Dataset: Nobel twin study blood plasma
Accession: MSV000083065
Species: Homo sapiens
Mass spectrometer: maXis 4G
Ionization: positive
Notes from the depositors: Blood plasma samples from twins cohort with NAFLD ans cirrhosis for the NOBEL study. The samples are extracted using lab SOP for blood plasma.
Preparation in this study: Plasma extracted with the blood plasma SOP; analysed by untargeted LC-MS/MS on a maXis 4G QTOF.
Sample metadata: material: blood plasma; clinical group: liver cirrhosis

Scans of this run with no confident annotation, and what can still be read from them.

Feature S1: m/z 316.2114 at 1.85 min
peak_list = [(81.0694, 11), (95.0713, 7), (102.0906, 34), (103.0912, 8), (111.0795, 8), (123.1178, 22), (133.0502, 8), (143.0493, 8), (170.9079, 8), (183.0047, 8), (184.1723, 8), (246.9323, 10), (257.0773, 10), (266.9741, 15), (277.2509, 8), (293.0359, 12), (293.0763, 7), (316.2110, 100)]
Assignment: Ion formula probably C16H30NO5+. This scan alone may not settle the call.

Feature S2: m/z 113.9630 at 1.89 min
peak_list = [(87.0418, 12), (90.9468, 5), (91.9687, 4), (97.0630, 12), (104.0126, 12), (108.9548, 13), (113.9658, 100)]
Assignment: Likely iron adduct ion: FeC2H4NO+. This scan alone may not settle the call.

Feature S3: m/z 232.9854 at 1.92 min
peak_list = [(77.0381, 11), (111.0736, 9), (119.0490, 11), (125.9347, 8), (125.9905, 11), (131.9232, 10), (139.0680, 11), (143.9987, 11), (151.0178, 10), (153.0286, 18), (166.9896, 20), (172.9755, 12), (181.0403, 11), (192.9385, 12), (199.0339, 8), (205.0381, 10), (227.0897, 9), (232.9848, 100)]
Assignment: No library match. No confident formula. Neutral losses: SO3 to 153.0286. Fragments with one fitting formula: 153.0286 C6H5N2O3+, 77.0381 C6H5+.

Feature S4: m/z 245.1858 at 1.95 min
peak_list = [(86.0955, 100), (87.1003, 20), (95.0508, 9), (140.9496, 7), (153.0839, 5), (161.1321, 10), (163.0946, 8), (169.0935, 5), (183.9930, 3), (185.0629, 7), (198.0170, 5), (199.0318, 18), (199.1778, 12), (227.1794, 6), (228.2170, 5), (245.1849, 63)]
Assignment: Likely formula C12H24N2O3 ([M+H]+, ion C12H25N2O3+). Class: Carboxylic acids and derivatives.
Assigned peaks: m/z 245.1849 C12H25N2O3+ precursor; m/z 86.0955 C5H12N+
Chance of each structure for C12H24N2O3 [M+H]+: Leucylleucine, CC(C)CC(N)C(=O)NC(CC(C)C)C(=O)O (13%); H-Leu-Ile-OH, CCC(C)C(NC(=O)C(N)CC(C)C)C(=O)O (10%); H-Ile-Leu-OH, CCC(C)C(N)C(=O)NC(CC(C)C)C(=O)O (6%); Isoleucylisoleucine, CCC(C)C(N)C(=O)NC(C(=O)O)C(C)CC (4%); none of these (67%)

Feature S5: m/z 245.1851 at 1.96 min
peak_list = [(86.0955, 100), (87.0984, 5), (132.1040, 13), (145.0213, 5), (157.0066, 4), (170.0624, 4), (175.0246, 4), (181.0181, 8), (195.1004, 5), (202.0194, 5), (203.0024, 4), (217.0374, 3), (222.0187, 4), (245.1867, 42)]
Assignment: Likely formula C12H24N2O3 ([M+H]+, ion C12H25N2O3+). Class: Carboxylic acids and derivatives. This scan alone may not settle the call.
Assigned peaks: m/z 245.1867 C12H25N2O3+ precursor; m/z 86.0955 C5H12N+
Chance of each structure for C12H24N2O3 [M+H]+: Leucylleucine, CC(C)CC(N)C(=O)NC(CC(C)C)C(=O)O (12%); H-Leu-Ile-OH, CCC(C)C(NC(=O)C(N)CC(C)C)C(=O)O (9%); H-Ile-Leu-OH, CCC(C)C(N)C(=O)NC(CC(C)C)C(=O)O (5%); Isoleucylisoleucine, CCC(C)C(N)C(=O)NC(C(=O)O)C(C)CC (3%); none of these (71%)

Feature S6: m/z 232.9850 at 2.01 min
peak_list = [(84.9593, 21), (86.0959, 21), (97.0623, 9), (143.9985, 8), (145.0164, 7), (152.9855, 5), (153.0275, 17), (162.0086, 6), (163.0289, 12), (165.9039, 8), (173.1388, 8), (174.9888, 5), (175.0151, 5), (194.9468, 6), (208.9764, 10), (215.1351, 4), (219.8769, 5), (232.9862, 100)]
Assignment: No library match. No confident formula. Neutral losses: SO3 to 153.0275.

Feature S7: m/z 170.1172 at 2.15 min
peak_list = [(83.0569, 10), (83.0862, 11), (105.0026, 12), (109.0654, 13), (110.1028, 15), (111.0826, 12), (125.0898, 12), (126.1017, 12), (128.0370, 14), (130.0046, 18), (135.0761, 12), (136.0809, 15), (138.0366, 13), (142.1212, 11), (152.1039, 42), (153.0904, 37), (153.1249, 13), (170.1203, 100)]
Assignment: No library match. No confident formula. Neutral losses: NH3 to 153.0904, CO to 142.1212. Fragments with one fitting formula: 126.1017 C6H12N3+.

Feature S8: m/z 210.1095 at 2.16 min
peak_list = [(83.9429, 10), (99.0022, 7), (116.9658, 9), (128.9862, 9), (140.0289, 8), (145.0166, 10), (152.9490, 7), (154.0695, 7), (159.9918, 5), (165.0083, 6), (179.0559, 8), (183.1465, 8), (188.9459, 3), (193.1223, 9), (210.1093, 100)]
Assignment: Ion formula probably C9H17NNaO3+. This scan alone may not settle the call.
